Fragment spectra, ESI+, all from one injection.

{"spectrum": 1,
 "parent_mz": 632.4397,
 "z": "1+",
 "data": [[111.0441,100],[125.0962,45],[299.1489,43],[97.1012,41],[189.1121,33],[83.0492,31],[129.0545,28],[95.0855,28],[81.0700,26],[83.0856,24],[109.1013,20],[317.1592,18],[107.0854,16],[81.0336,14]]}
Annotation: Fragments with one fitting formula: 129.0545 C6H9O3+, 111.0441 C6H7O2+, 109.1013 C8H13+, 107.0854 C8H11+, 97.1012 C7H13+, 95.0855 C7H11+, 83.0856 C6H11+, 83.0492 C5H7O+, 81.0700 C6H9+, 81.0336 C5H5O+. Retention time: 402 s.

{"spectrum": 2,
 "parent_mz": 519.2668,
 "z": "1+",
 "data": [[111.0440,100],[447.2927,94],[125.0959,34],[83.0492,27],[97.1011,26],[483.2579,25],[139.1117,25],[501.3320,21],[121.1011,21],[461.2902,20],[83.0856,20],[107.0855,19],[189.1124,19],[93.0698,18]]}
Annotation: Fragments with one fitting formula: 139.1117 C9H15O+, 111.0440 C6H7O2+, 107.0855 C8H11+, 97.1011 C7H13+, 93.0698 C7H9+, 83.0856 C6H11+, 83.0492 C5H7O+. Retention time: 263 s.

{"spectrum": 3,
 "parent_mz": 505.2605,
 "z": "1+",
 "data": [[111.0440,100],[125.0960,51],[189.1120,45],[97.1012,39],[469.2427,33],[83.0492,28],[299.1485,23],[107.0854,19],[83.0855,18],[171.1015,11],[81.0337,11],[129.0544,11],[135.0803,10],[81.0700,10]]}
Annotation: Fragments with one fitting formula: 171.1015 C9H15O3+, 129.0544 C6H9O3+, 111.0440 C6H7O2+, 107.0854 C8H11+, 97.1012 C7H13+, 83.0855 C6H11+, 83.0492 C5H7O+, 81.0700 C6H9+, 81.0337 C5H5O+. Candidate ion formulas, none certain: C28H41O6S+, score 0.40. Retention time: 253 s.

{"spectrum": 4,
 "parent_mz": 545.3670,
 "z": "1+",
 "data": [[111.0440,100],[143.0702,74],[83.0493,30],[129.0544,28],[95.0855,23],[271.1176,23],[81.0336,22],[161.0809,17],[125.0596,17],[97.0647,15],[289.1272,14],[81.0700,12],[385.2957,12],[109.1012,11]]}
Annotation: Best ion formula, uncertain: C29H53O9+. This ion alone may not settle the call. (p = 0.75). Retention time: 428 s.
Assigned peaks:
81.0336: C5H5O+
81.0700: C6H9+
83.0493: C5H7O+
95.0855: C7H11+
97.0647: C6H9O+
109.1012: C8H13+
111.0440: C6H7O2+
125.0596: C7H9O2+
129.0544: C6H9O3+
143.0702: C7H11O3+
161.0809: C7H13O4+
271.1176: C13H19O6+
289.1272: C13H21O7+
385.2957: C22H41O5+ (C7H12O4 lost)

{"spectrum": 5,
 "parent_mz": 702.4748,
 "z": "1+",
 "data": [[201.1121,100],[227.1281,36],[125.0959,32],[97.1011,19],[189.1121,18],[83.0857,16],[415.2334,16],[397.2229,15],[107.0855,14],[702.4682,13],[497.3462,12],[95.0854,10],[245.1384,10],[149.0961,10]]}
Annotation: Fragments with one fitting formula: 149.0961 C10H13O+, 107.0855 C8H11+, 97.1011 C7H13+, 95.0854 C7H11+, 83.0857 C6H11+. Retention time: 417 s.

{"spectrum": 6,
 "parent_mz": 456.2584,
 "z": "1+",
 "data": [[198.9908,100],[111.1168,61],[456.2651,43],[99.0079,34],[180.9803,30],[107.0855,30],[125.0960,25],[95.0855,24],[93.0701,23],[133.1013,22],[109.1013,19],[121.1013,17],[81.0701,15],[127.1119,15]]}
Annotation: Fragments with one fitting formula: 133.1013 C10H13+, 127.1119 C8H15O+, 111.1168 C8H15+, 109.1013 C8H13+, 107.0855 C8H11+, 99.0079 C4H3O3+, 95.0855 C7H11+, 93.0701 C7H9+, 81.0701 C6H9+. Retention time: 304 s.

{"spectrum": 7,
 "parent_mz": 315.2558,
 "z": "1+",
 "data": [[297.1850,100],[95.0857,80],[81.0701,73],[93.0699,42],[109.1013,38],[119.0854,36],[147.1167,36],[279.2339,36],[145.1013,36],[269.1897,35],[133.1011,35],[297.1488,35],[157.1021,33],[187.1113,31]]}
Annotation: Neutral losses: 2 H2O to 279.2339. Fragments with one fitting formula: 109.1013 C8H13+, 95.0857 C7H11+, 93.0699 C7H9+, 81.0701 C6H9+. Retention time: 311 s.

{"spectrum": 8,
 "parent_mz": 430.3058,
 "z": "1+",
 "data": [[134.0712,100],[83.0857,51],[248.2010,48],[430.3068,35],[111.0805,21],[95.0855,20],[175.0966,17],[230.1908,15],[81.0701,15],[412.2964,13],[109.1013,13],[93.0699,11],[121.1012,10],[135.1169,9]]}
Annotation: Candidate ion formulas, none certain: C25H40N3O3+, score 0.84. Top candidate: [M+H]+ of C25H39N3O3. Under C25H40N3O3+: main product ions: 412.2964 C25H38N3O2+, 248.2010 C16H26NO+, 230.1908 C16H24N+, 135.1169 C10H15+, 134.0712 C7H8N3+, 111.0805 C7H11O+, 109.1013 C8H13+, 95.0855 C7H11+, 93.0699 C7H9+, 83.0857 C6H11+, 81.0701 C6H9+. Retention time: 393 s.

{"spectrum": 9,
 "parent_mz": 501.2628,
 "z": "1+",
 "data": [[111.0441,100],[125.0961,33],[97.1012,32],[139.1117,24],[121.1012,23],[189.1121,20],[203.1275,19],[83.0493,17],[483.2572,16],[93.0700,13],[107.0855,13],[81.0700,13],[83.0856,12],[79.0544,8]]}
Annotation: Fragments with one fitting formula: 139.1117 C9H15O+, 111.0441 C6H7O2+, 107.0855 C8H11+, 97.1012 C7H13+, 93.0700 C7H9+, 83.0856 C6H11+, 83.0493 C5H7O+, 81.0700 C6H9+, 79.0544 C6H7+. Candidate ion formulas, none certain: C32H37O5+, score 0.39. Retention time: 265 s.

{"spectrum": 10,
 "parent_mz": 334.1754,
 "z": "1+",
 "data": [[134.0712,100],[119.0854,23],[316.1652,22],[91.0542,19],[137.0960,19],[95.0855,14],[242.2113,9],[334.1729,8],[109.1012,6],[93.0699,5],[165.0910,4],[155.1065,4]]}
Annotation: Ion C17H24N3O4+, likely [M+H]+ of C17H23N3O4; structure open. (p = 0.85). Retention time: 259 s.
Assigned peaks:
91.0542: C7H7+
93.0699: C7H9+
95.0855: C7H11+
109.1012: C8H13+
119.0854: C9H11+
134.0712: C7H8N3+
137.0960: C9H13O+ (C8H11N3O3 lost)
155.1065: C9H15O2+ (C8H9N3O2 lost)
165.0910: C10H13O2+ (C7H11N3O2 lost)
316.1652: C17H22N3O3+ (H2O lost)
334.1729: precursor

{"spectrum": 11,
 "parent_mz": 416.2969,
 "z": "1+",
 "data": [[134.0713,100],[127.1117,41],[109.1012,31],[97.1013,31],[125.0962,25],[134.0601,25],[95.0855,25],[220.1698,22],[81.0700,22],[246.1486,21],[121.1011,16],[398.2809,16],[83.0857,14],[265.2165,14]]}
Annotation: Fragments with one fitting formula: 134.0713 C7H8N3+, 127.1117 C8H15O+, 109.1012 C8H13+, 97.1013 C7H13+, 95.0855 C7H11+, 83.0857 C6H11+, 81.0700 C6H9+. Candidate ion formulas, none certain: C18H38N7O4+, score 0.11. Retention time: 371 s.

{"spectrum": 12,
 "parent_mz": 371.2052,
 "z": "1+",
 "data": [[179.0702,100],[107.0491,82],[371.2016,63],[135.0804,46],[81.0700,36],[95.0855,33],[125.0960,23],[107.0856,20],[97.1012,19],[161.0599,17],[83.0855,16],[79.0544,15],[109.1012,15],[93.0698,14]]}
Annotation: Fragments with one fitting formula: 109.1012 C8H13+, 107.0856 C8H11+, 107.0491 C7H7O+, 97.1012 C7H13+, 95.0855 C7H11+, 93.0698 C7H9+, 83.0855 C6H11+, 81.0700 C6H9+, 79.0544 C6H7+. Retention time: 249 s.

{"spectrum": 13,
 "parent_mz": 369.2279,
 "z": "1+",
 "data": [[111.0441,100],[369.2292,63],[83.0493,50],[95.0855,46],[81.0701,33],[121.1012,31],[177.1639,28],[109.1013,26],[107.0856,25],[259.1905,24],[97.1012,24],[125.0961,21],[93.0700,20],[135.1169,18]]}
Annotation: Best ion formula, uncertain: C20H33O6+. This ion alone may not settle the call. (p = 0.88). Retention time: 302 s.
Assigned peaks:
81.0701: C6H9+
83.0493: C5H7O+
93.0700: C7H9+
95.0855: C7H11+
97.1012: C7H13+
107.0856: C8H11+
109.1013: C8H13+
111.0441: C6H7O2+
135.1169: C10H15+
177.1639: C13H21+ (C7H12O6 lost)
259.1905: C14H27O4+ (C6H6O2 lost)
369.2292: precursor

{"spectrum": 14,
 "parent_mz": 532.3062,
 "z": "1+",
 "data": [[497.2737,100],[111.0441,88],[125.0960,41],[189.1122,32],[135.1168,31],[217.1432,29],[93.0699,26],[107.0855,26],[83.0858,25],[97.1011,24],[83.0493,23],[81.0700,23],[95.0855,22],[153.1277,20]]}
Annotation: Fragments with one fitting formula: 153.1277 C10H17O+, 135.1168 C10H15+, 111.0441 C6H7O2+, 107.0855 C8H11+, 97.1011 C7H13+, 95.0855 C7H11+, 93.0699 C7H9+, 83.0858 C6H11+, 83.0493 C5H7O+, 81.0700 C6H9+. Retention time: 318 s.

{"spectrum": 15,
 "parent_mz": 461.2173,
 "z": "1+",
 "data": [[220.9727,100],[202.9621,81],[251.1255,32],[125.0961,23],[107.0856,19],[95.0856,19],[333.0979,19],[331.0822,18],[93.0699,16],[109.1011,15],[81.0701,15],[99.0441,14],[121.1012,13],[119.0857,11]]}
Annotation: Best ion formula, uncertain: C20H38NaO8S+. This ion alone may not settle the call. (p = 0.77). Retention time: 294 s.
Assigned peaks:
81.0701: C6H9+
93.0699: C7H9+
95.0856: C7H11+
99.0441: C5H7O2+
107.0856: C8H11+
109.1011: C8H13+
119.0857: C9H11+
202.9621: C4H4NaO6S+
220.9727: C4H6NaO7S+
251.1255: C12H20NaO4+
331.0822: C12H20NaO7S+ (C8H18O lost)
333.0979: C12H22NaO7S+ (C8H16O lost)

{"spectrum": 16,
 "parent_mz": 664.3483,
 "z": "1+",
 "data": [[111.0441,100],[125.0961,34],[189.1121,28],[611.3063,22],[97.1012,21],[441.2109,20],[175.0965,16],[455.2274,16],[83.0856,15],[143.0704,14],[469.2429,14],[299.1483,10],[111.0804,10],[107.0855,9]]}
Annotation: Candidate ion formulas, none certain: C38H50NO9+, score 0.59. Top candidate: [M+H]+ of C38H49NO9. Under C38H50NO9+: fragments: 469.2429 C24H37O9+, 455.2274 C23H35O9+, 441.2109 C22H33O9+, 299.1483 C15H23O6+, 189.1121 C9H17O4+, 175.0965 C8H15O4+, 143.0704 C7H11O3+, 111.0804 C7H11O+, 111.0441 C6H7O2+, 107.0855 C8H11+, 97.1012 C7H13+, 83.0856 C6H11+. Retention time: 279 s.

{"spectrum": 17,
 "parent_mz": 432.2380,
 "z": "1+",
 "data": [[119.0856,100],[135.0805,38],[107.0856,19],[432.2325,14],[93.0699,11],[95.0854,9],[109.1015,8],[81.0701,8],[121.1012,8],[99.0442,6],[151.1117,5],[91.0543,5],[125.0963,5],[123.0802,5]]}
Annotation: Candidate ion formulas, none certain: C24H34NO6+, score 0.88. Under C24H34NO6+: fragments: 151.1117 C10H15O+, 119.0856 C9H11+, 109.1015 C8H13+, 107.0856 C8H11+, 99.0442 C5H7O2+, 95.0854 C7H11+, 93.0699 C7H9+, 91.0543 C7H7+, 81.0701 C6H9+. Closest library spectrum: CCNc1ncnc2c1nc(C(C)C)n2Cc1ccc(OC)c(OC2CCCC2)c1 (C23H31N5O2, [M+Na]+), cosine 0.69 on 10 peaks; too weak to name it. Retention time: 313 s.

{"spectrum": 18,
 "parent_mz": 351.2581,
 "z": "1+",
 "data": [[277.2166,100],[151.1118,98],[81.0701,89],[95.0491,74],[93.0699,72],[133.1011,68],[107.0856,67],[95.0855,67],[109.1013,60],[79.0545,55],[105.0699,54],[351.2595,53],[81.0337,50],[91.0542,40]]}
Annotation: Fragments with one fitting formula: 151.1118 C10H15O+, 133.1011 C10H13+, 109.1013 C8H13+, 107.0856 C8H11+, 105.0699 C8H9+, 95.0855 C7H11+, 95.0491 C6H7O+, 93.0699 C7H9+, 91.0542 C7H7+, 81.0701 C6H9+, 81.0337 C5H5O+, 79.0545 C6H7+. Retention time: 344 s.

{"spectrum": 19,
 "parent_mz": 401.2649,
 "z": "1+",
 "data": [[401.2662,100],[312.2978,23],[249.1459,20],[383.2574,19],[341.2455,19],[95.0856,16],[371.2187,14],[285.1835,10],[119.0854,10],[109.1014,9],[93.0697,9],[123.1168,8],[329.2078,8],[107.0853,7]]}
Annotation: Fragments with one fitting formula: 123.1168 C9H15+, 119.0854 C9H11+, 109.1014 C8H13+, 107.0853 C8H11+, 95.0856 C7H11+, 93.0697 C7H9+. Retention time: 439 s.

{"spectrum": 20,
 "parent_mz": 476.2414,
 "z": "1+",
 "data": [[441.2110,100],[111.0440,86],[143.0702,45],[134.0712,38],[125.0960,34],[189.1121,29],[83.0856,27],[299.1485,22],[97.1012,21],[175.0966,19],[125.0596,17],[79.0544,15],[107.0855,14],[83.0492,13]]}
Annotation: Fragments with one fitting formula: 143.0702 C7H11O3+, 134.0712 C7H8N3+, 125.0596 C7H9O2+, 111.0440 C6H7O2+, 107.0855 C8H11+, 97.1012 C7H13+, 83.0856 C6H11+, 83.0492 C5H7O+, 79.0544 C6H7+. Retention time: 260 s.

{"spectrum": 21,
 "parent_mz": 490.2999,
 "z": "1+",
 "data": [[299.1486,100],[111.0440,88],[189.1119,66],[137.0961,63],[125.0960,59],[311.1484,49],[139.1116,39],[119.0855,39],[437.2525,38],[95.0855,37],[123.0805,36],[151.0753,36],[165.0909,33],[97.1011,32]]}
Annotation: Fragments with one fitting formula: 151.0753 C9H11O2+, 139.1116 C9H15O+, 137.0961 C9H13O+, 119.0855 C9H11+, 111.0440 C6H7O2+, 97.1011 C7H13+, 95.0855 C7H11+. Candidate ion formulas, none certain: C24H44NO9+, score 0.26. Retention time: 325 s.

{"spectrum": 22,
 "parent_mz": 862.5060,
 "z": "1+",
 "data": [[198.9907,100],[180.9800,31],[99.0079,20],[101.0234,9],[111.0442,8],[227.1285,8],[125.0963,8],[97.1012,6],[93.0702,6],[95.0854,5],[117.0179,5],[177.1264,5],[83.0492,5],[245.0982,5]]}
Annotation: Fragments with one fitting formula: 111.0442 C6H7O2+, 101.0234 C4H5O3+, 99.0079 C4H3O3+, 97.1012 C7H13+, 95.0854 C7H11+, 93.0702 C7H9+. Retention time: 343 s.

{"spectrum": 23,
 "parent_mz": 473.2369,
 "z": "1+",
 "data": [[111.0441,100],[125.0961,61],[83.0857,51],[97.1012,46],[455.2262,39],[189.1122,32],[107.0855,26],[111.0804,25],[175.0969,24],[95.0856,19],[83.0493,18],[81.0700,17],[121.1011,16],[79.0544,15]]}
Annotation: Best ion formula, uncertain: C23H37O10+. (p = 0.63). Retention time: 276 s.
Ranked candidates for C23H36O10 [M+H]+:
O=C(O)CCCCCCCC(=O)OC1COC2C(OC(=O)CCCCCCC(=O)O)COC12 (in silico) (0.13)
none of these (0.87)
Assigned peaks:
79.0544: C6H7+
81.0700: C6H9+
83.0493: C5H7O+
83.0857: C6H11+
95.0856: C7H11+
97.1012: C7H13+
107.0855: C8H11+
111.0441: C6H7O2+
111.0804: C7H11O+
175.0969: C8H15O4+
189.1122: C9H17O4+
455.2262: C23H35O9+ (H2O lost)

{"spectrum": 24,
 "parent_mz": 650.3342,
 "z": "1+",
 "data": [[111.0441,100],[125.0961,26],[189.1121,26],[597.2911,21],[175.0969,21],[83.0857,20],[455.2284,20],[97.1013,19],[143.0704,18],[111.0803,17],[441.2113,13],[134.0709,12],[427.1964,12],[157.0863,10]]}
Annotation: Fragments with one fitting formula: 157.0863 C8H13O3+, 143.0704 C7H11O3+, 134.0709 C7H8N3+, 111.0803 C7H11O+, 111.0441 C6H7O2+, 97.1013 C7H13+, 83.0857 C6H11+. Candidate ion formulas, none certain: C37H48NO9+, score 0.09; C38H44N5O5+, score 0.08. Retention time: 269 s.

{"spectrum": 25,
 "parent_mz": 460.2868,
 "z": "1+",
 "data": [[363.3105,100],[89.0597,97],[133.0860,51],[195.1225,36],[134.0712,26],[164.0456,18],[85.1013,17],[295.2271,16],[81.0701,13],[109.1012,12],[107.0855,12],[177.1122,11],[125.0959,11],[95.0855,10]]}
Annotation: Fragments with one fitting formula: 134.0712 C7H8N3+, 133.0860 C6H13O3+, 109.1012 C8H13+, 107.0855 C8H11+, 95.0855 C7H11+, 89.0597 C4H9O2+, 85.1013 C6H13+, 81.0701 C6H9+. Retention time: 341 s.

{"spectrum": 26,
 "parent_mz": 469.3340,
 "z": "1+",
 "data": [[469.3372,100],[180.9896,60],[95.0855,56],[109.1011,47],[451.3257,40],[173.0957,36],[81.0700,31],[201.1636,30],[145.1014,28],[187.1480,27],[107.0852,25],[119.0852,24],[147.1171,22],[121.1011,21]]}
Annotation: Fragments with one fitting formula: 147.1171 C11H15+, 145.1014 C11H13+, 119.0852 C9H11+, 109.1011 C8H13+, 107.0852 C8H11+, 95.0855 C7H11+, 81.0700 C6H9+. Retention time: 403 s.

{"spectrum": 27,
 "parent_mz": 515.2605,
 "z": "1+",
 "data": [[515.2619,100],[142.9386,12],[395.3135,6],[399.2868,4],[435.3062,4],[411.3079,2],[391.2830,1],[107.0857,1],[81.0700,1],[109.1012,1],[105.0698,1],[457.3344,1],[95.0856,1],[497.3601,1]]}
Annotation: Fragments with one fitting formula: 109.1012 C8H13+, 107.0857 C8H11+, 105.0698 C8H9+, 95.0856 C7H11+, 81.0700 C6H9+. Retention time: 410 s.

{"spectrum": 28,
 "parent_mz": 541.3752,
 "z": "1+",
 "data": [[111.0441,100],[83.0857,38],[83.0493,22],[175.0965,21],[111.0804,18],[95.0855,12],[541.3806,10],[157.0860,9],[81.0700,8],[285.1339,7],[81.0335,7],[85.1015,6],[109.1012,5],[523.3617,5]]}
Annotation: Best ion formula, uncertain: C30H53O8+. This ion alone may not settle the call. (p = 0.69). Retention time: 437 s.
Assigned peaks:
81.0335: C5H5O+
81.0700: C6H9+
83.0493: C5H7O+
83.0857: C6H11+
85.1015: C6H13+
95.0855: C7H11+
109.1012: C8H13+
111.0441: C6H7O2+
111.0804: C7H11O+
157.0860: C8H13O3+
175.0965: C8H15O4+
285.1339: C14H21O6+
523.3617: C30H51O7+ (H2O lost)

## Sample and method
Organism listed for the study: Homo sapiens
MS platform: Q Exactive
Preparation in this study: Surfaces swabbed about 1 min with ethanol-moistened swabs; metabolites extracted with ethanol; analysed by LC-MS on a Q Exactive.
Setting: house
Extract: ethanol
Material: surface swab
Title: Homechem LCMS data
